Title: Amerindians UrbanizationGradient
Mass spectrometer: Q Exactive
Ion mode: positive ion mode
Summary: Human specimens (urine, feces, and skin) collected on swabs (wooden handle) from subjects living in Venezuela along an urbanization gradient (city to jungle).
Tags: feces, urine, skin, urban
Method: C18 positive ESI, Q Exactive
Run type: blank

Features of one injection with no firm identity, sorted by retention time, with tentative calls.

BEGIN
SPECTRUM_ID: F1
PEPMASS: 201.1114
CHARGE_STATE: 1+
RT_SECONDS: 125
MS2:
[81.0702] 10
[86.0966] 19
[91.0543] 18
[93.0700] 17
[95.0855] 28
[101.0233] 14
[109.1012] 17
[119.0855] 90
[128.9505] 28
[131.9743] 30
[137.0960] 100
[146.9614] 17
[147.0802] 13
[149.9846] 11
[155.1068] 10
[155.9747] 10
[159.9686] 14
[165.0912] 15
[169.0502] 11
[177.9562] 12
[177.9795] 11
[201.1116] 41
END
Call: Neutral losses: 2 H2O to 165.0912, CH2O2 to 155.1068, 3 H2O to 147.0802, CH2O2 + H2O to 137.0960. Fragments with one fitting formula: 109.1012 C8H13+, 101.0233 C4H5O3+, 95.0855 C7H11+, 93.0700 C7H9+, 81.0702 C6H9+. No formula scored well. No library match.

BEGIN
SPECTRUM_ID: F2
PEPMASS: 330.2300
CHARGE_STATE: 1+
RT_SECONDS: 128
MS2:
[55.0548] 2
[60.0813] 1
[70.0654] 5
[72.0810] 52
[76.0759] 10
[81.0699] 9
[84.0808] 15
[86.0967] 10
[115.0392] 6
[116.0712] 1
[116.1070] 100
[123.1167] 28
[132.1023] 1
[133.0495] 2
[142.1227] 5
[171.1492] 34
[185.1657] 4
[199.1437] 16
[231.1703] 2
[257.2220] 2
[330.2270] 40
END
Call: Fragments with one fitting formula: 123.1167 C9H15+, 115.0392 C5H7O3+, 86.0967 C5H12N+, 84.0808 C5H10N+, 81.0699 C6H9+, 76.0759 C3H10NO+, 72.0810 C4H10N+, 70.0654 C4H8N+. Ranked ion formulas (unconfirmed): C16H33N3O2P+ (score 0.22, explains 92%). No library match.

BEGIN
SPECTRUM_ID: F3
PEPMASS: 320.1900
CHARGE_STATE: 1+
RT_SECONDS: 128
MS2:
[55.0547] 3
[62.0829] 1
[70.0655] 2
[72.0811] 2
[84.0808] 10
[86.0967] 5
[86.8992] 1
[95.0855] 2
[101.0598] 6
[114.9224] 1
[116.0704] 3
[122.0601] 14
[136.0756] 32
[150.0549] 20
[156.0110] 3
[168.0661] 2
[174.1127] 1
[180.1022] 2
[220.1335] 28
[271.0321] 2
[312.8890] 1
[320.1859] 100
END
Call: Fragments with one fitting formula: 116.0704 C5H10NO2+, 86.0967 C5H12N+, 84.0808 C5H10N+, 72.0811 C4H10N+, 70.0655 C4H8N+, 55.0547 C4H7+. Ranked ion formulas (unconfirmed): C15H30NO4S+ (score 0.32, explains 86%). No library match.
